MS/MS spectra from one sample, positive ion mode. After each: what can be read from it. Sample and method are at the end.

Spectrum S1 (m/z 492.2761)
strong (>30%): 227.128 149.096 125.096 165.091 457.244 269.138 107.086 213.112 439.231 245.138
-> [M+NH4]+ of C23H38O10; best candidate, uncertain: O=C(OCCOCCOCCOCCOCCOCCOCCOCCO)c1ccccc1. This scan alone may not settle the call. Estimated probability 0.55. tR 172 s.
Possible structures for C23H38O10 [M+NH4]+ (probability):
55% O=C(OCCOCCOCCOCCOCCOCCOCCOCCO)c1ccccc1
45% none of these
Annotated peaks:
107.086 = C8H11+
149.096 = C10H13O+
165.091 = C10H13O2+
213.112 = C11H17O4+
227.128 = C12H19O4+
245.138 = C12H21O5+
269.138 = C14H21O5+
439.231 = C23H35O8+
457.244 = C23H37O9+

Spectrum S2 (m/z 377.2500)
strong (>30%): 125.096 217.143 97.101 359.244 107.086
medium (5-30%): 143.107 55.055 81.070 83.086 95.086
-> Best ion formula, uncertain: C19H37O7+. tR 172 s.
Annotated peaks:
55.055 = C4H7+
81.070 = C6H9+
83.086 = C6H11+
95.086 = C7H11+
97.101 = C7H13+
107.086 = C8H11+
143.107 = C8H15O2+
217.143 = C11H21O4+
359.244 = C19H35O6+

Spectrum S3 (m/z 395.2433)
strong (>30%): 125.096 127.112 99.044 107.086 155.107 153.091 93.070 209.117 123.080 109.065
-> Best ion formula, uncertain: C22H35O6+. Estimated probability 0.67. tR 172 s.
Possible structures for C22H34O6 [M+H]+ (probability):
23% CC1(C)OC2(CCC(C)(C3CCC(C4(C)CCC(=O)O4)O3)O2)C2(C)CCC1O2
77% none of these
Annotated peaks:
93.070 = C7H9+
99.044 = C5H7O2+
107.086 = C8H11+
109.065 = C7H9O+
127.112 = C8H15O+
153.091 = C9H13O2+
155.107 = C9H15O2+
209.117 = C12H17O3+

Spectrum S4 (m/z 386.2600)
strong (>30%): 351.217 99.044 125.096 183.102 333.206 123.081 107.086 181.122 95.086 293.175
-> Small ions: 107.086 C8H11+, 95.086 C7H11+. Formula: undetermined. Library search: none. tR 172 s.

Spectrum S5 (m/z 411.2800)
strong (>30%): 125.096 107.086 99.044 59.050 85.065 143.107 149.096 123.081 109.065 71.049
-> Small ions: 107.086 C8H11+, 59.050 C3H7O+. Formula: undetermined. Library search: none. tR 173 s.

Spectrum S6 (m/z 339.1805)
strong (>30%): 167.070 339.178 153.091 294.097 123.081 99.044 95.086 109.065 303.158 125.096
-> Best ion formula, uncertain: C18H27O6+. Estimated probability 0.60. tR 173 s.
Annotated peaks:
95.086 = C7H11+
99.044 = C5H7O2+
109.065 = C7H9O+
153.091 = C9H13O2+
167.070 = C9H11O3+
303.158 = C18H23O4+
339.178 = C18H27O6+ (precursor)

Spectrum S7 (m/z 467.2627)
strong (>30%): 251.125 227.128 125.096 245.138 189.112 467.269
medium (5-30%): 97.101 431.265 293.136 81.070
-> Small ions: 97.101 C7H13+, 81.070 C6H9+. Formula: undetermined. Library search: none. tR 173 s.

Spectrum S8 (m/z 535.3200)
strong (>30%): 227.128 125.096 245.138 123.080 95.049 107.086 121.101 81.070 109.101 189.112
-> Small ions: 121.101 C9H13+, 109.101 C8H13+, 107.086 C8H11+, 81.070 C6H9+. Tentative formulas, best first: C30H48O6P+ (score 0.19, explains 96%). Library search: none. tR 173 s.

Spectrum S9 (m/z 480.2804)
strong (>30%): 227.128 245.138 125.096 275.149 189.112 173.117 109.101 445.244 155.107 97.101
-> Best ion formula, uncertain: C22H42NO10+. tR 174 s.
Annotated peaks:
97.101 = C7H13+
109.101 = C8H13+
155.107 = C9H15O2+
173.117 = C9H17O3+
189.112 = C9H17O4+
227.128 = C12H19O4+
245.138 = C12H21O5+
275.149 = C13H23O6+
445.244 = C22H37O9+

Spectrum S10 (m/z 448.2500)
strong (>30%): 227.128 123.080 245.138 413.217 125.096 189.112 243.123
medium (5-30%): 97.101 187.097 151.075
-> Best ion formula, uncertain: C21H38NO9+. tR 174 s.
Annotated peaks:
97.101 = C7H13+
151.075 = C9H11O2+
187.097 = C9H15O4+
189.112 = C9H17O4+
227.128 = C12H19O4+
243.123 = C12H19O5+
245.138 = C12H21O5+
413.217 = C21H33O8+

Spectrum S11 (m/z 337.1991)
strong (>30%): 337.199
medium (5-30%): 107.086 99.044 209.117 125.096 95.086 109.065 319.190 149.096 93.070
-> Best ion formula, uncertain: C19H29O5+. This scan alone may not settle the call. Estimated probability 0.74. tR 174 s.
Annotated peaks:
93.070 = C7H9+
95.086 = C7H11+
99.044 = C5H7O2+
107.086 = C8H11+
109.065 = C7H9O+
149.096 = C10H13O+
209.117 = C12H17O3+
319.190 = C19H27O4+
337.199 = C19H29O5+ (precursor)

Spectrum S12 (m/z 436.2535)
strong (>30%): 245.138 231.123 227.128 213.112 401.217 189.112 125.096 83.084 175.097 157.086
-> Best ion formula, uncertain: C20H38NO9+. tR 174 s.
Annotated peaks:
83.084 = C6H11+
157.086 = C8H13O3+
175.097 = C8H15O4+
189.112 = C9H17O4+
213.112 = C11H17O4+
227.128 = C12H19O4+
231.123 = C11H19O5+
245.138 = C12H21O5+
401.217 = C20H33O8+

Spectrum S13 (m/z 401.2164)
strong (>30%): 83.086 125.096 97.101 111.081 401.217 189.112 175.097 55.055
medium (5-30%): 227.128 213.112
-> Best ion formula, uncertain: C20H33O8+. Estimated probability 0.70. tR 174 s.
Annotated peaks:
55.055 = C4H7+
83.086 = C6H11+
97.101 = C7H13+
111.081 = C7H11O+
175.097 = C8H15O4+
189.112 = C9H17O4+
213.112 = C11H17O4+
227.128 = C12H19O4+
401.217 = C20H33O8+ (precursor)

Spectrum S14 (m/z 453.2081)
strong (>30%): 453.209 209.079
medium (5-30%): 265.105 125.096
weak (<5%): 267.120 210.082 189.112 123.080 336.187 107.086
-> C21H34NaO9+; most likely C21H34O9 as [M+Na]+. No structure assigned. Estimated probability 0.88. tR 175 s.
Annotated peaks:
107.086 = C8H11+
189.112 = C9H17O4+
209.079 = C9H14NaO4+
265.105 = C12H18NaO5+
267.120 = C12H20NaO5+
453.209 = C21H34NaO9+ (precursor)

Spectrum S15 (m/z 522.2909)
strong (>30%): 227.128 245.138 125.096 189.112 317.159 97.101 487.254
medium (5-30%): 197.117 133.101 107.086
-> Best ion formula, uncertain: C24H44NO11+. tR 175 s.
Annotated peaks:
97.101 = C7H13+
107.086 = C8H11+
133.101 = C10H13+
189.112 = C9H17O4+
197.117 = C11H17O3+
227.128 = C12H19O4+
245.138 = C12H21O5+
317.159 = C15H25O7+
487.254 = C24H39O10+

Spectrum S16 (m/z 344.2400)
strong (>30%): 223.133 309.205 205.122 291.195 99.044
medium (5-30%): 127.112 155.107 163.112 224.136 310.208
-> Formula: undetermined. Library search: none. tR 176 s.

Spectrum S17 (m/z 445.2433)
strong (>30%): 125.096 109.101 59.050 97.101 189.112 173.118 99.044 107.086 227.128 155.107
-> Best ion formula, uncertain: C22H37O9+. Estimated probability 0.81. tR 176 s.
Annotated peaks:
59.050 = C3H7O+
97.101 = C7H13+
99.044 = C5H7O2+
107.086 = C8H11+
109.101 = C8H13+
155.107 = C9H15O2+
173.118 = C9H17O3+
189.112 = C9H17O4+
227.128 = C12H19O4+

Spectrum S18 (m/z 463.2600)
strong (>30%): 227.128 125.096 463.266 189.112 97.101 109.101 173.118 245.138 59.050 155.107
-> Small ions: 109.101 C8H13+, 97.101 C7H13+, 59.050 C3H7O+. Formula: undetermined. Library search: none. tR 176 s.

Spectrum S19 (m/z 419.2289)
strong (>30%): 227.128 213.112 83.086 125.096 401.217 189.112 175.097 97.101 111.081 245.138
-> Best ion formula, uncertain: C20H35O9+. tR 177 s.
Annotated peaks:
83.086 = C6H11+
97.101 = C7H13+
111.081 = C7H11O+
175.097 = C8H15O4+
189.112 = C9H17O4+
213.112 = C11H17O4+
227.128 = C12H19O4+
245.138 = C12H21O5+
401.217 = C20H33O8+

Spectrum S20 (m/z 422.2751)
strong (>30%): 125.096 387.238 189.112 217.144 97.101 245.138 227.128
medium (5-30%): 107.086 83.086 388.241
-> Best ion formula, uncertain: C20H40NO8+. tR 177 s.
Annotated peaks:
83.086 = C6H11+
97.101 = C7H13+
107.086 = C8H11+
189.112 = C9H17O4+
217.144 = C11H21O4+
227.128 = C12H19O4+
245.138 = C12H21O5+
387.238 = C20H35O7+

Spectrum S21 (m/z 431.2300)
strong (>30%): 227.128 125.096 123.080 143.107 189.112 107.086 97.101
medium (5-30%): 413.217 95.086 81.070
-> Best ion formula, uncertain: C21H35O9+. tR 177 s.
Annotated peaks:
81.070 = C6H9+
95.086 = C7H11+
97.101 = C7H13+
107.086 = C8H11+
143.107 = C8H15O2+
189.112 = C9H17O4+
227.128 = C12H19O4+
413.217 = C21H33O8+

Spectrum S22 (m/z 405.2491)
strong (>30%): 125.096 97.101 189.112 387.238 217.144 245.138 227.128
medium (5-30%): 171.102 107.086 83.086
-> Best ion formula, uncertain: C20H37O8+. tR 178 s.
Annotated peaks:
83.086 = C6H11+
97.101 = C7H13+
107.086 = C8H11+
171.102 = C9H15O3+
189.112 = C9H17O4+
217.144 = C11H21O4+
227.128 = C12H19O4+
245.138 = C12H21O5+
387.238 = C20H35O7+

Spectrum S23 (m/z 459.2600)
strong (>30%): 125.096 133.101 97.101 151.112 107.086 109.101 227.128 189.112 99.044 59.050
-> Best ion formula, uncertain: C23H39O9+. Estimated probability 0.83. tR 178 s.
Annotated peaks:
59.050 = C3H7O+
97.101 = C7H13+
99.044 = C5H7O2+
107.086 = C8H11+
109.101 = C8H13+
133.101 = C10H13+
151.112 = C10H15O+
189.112 = C9H17O4+
227.128 = C12H19O4+

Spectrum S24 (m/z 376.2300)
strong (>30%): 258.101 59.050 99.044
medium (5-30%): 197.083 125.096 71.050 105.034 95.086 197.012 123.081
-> Best ion formula, uncertain: C18H34NO7+. This scan alone may not settle the call. Estimated probability 0.76. tR 179 s.
Annotated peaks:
59.050 = C3H7O+
71.050 = C4H7O+
95.086 = C7H11+
99.044 = C5H7O2+
105.034 = C7H5O+
197.083 = C13H11NO+•

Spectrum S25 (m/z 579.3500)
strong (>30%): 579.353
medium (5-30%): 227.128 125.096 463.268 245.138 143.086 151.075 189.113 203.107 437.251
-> Small ions: 143.086 C11H11+. Tentative formulas, best first: C32H51O9+ (score 0.17, explains 100%). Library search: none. tR 180 s.

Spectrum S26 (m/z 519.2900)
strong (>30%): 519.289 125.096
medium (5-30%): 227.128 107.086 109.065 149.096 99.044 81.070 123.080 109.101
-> Small ions: 109.101 C8H13+, 107.086 C8H11+, 81.070 C6H9+. Tentative formulas, best first: C24H43N2O10+ (score 0.10, explains 100%). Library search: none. tR 180 s.

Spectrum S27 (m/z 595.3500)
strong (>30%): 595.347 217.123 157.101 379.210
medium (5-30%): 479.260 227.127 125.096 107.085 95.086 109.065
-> Best ion formula, uncertain: C30H52NaO10+. This scan alone may not settle the call. Estimated probability 0.66. tR 180 s.
Annotated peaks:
95.086 = C7H11+
107.085 = C8H11+
109.065 = C7H9O+
157.101 = C12H13+
217.123 = C14H17O2+
227.127 = C12H19O4+
479.260 = C24H40NaO8+
595.347 = C30H52NaO10+ (precursor)

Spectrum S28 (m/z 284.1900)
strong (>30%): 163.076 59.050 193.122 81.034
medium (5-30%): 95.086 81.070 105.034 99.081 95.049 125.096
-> Small ions: 95.086 C7H11+, 81.070 C6H9+, 59.050 C3H7O+. Formula: undetermined. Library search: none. tR 181 s.

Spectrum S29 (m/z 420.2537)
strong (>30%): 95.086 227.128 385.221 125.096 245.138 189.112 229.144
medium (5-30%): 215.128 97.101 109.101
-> Small ions: 109.101 C8H13+, 97.101 C7H13+, 95.086 C7H11+. Formula: undetermined. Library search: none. tR 181 s.

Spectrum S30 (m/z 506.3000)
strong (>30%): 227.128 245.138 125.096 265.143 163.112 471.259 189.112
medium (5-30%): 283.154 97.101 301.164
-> Best ion formula, uncertain: C24H44NO10+. Estimated probability 0.81. tR 181 s.
Annotated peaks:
97.101 = C7H13+
163.112 = C11H15O+
189.112 = C9H17O4+
227.128 = C12H19O4+
245.138 = C12H21O5+
265.143 = C15H21O4+
283.154 = C15H23O5+
301.164 = C15H25O6+
471.259 = C24H39O9+

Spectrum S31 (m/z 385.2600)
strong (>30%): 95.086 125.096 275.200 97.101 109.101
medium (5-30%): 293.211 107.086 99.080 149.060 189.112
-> Best ion formula, uncertain: C21H37O6+. Estimated probability 0.56. tR 182 s.
Annotated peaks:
95.086 = C7H11+
97.101 = C7H13+
99.080 = C6H11O+
107.086 = C8H11+
109.101 = C8H13+
149.060 = C9H9O2+
189.112 = C9H17O4+
275.200 = C18H27O2+
293.211 = C18H29O3+

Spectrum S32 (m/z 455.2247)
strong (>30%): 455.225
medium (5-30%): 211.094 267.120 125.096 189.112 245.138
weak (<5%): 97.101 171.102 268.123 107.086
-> Best ion formula, uncertain: C21H36NaO9+. tR 182 s.
Annotated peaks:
97.101 = C7H13+
107.086 = C8H11+
171.102 = C9H15O3+
189.112 = C9H17O4+
211.094 = C9H16NaO4+
245.138 = C12H21O5+
267.120 = C12H20NaO5+
455.225 = C21H36NaO9+ (precursor)

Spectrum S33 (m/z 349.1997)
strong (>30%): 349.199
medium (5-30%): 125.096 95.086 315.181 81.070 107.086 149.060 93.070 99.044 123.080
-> Best ion formula, uncertain: C18H30NaO5+. Estimated probability 0.75. tR 182 s.
Annotated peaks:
81.070 = C6H9+
93.070 = C7H9+
95.086 = C7H11+
99.044 = C5H7O2+
107.086 = C8H11+
149.060 = C9H9O2+
349.199 = C18H30NaO5+ (precursor)

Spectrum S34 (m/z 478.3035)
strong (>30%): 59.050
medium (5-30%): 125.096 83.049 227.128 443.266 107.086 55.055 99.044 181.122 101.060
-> C23H44NO9+; most likely C23H40O9 as [M+NH4]+. No structure assigned. Estimated probability 0.87. tR 183 s.
Annotated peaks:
55.055 = C4H7+
59.050 = C3H7O+
83.049 = C5H7O+
99.044 = C5H7O2+
101.060 = C5H9O2+
107.086 = C8H11+
181.122 = C11H17O2+
227.128 = C12H19O4+
443.266 = C23H39O8+

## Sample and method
Sample origin: Homo sapiens
Instrument: Q Exactive
This injection: method: C18 reverse phase, positive ESI, Q Exactive; extract: ethanol-water (9:1); time: day 2; material: arm skin swab
Keywords: SEED, untargeted metabolomics, fecal
